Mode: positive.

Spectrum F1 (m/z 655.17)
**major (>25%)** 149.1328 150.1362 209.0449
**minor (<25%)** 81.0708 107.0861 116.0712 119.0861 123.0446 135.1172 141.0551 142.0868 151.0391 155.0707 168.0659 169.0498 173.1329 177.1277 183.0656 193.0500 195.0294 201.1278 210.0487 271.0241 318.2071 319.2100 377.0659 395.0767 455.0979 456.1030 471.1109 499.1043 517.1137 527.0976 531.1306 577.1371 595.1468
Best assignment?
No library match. Formula: undetermined. Fragments with one fitting formula: 173.1329 C13H17+, 119.0861 C9H11+, 116.0712 C5H10NO2+. Elutes at 36.6 min.

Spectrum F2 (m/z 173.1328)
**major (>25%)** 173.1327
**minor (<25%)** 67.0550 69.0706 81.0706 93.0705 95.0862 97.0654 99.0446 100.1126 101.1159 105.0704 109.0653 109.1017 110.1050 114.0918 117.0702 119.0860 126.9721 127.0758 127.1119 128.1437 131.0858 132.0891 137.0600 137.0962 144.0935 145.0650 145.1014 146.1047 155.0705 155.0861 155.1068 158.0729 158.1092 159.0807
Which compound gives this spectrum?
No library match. Formula: undetermined. Fragments with one fitting formula: 145.1014 C11H13+, 131.0858 C10H11+, 119.0860 C9H11+, 95.0862 C7H11+, 81.0706 C6H9+, 67.0550 C5H7+. Elutes at 36.5 min.

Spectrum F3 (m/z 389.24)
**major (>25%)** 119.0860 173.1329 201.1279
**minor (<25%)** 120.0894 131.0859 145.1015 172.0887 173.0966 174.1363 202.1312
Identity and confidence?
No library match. Formula: undetermined. Fragments with one fitting formula: 173.1329 C13H17+, 131.0859 C10H11+, 119.0860 C9H11+. Elutes at 36.6 min.

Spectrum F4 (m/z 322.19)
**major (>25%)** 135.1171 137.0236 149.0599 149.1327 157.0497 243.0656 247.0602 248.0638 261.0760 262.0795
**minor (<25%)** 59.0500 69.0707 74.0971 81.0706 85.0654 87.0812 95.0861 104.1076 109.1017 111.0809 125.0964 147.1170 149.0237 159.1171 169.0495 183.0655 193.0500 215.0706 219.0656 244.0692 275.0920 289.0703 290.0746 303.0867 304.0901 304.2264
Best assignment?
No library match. Formula: undetermined. Fragments with one fitting formula: 159.1171 C12H15+, 147.1170 C11H15+, 111.0809 C7H11O+, 109.1017 C8H13+, 104.1076 C5H14NO+, 95.0861 C7H11+, 87.0812 C5H11O+, 85.0654 C5H9O+, 81.0706 C6H9+, 74.0971 C4H12N+, 69.0707 C5H9+, 59.0500 C3H7O+. Often a marker: 104.1076 (choline); isomers are possible. Elutes at 36.5 min.

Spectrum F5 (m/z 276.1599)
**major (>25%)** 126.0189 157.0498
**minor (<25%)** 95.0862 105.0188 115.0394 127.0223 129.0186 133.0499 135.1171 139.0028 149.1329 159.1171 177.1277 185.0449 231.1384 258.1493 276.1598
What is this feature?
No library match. Formula: undetermined. Fragments with one fitting formula: 126.0189 C5H4NO3+, 115.0394 C5H7O3+. Elutes at 36.5 min.

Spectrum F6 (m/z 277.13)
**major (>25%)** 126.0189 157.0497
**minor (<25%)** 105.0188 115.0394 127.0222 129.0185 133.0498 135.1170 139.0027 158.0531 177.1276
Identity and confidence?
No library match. Formula: undetermined. Fragments with one fitting formula: 126.0189 C5H4NO3+, 115.0394 C5H7O3+, 105.0188 C3H5O4+. Elutes at 36.6 min.

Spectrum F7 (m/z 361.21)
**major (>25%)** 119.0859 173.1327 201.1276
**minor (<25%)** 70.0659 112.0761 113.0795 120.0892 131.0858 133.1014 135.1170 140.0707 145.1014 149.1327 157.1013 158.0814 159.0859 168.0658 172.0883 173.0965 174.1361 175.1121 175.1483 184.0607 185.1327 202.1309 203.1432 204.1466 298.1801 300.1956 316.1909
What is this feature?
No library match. Formula: undetermined. Fragments with one fitting formula: 173.1327 C13H17+, 131.0858 C10H11+, 119.0859 C9H11+, 112.0761 C6H10NO+, 70.0659 C4H8N+. Elutes at 36.6 min.

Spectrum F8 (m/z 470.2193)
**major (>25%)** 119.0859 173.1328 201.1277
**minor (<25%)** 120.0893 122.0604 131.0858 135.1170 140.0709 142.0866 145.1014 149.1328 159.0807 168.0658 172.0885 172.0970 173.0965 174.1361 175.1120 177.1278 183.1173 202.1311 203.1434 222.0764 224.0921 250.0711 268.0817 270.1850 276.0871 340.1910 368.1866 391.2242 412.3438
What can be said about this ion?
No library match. Formula: undetermined. Fragments with one fitting formula: 173.1328 C13H17+, 145.1014 C11H13+, 131.0858 C10H11+, 122.0604 C7H8NO+, 119.0859 C9H11+. Elutes at 36.6 min.

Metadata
Species: Aspergillus aculeatus
Instrument: Q Exactive
Data set: FAC-MS A terreus
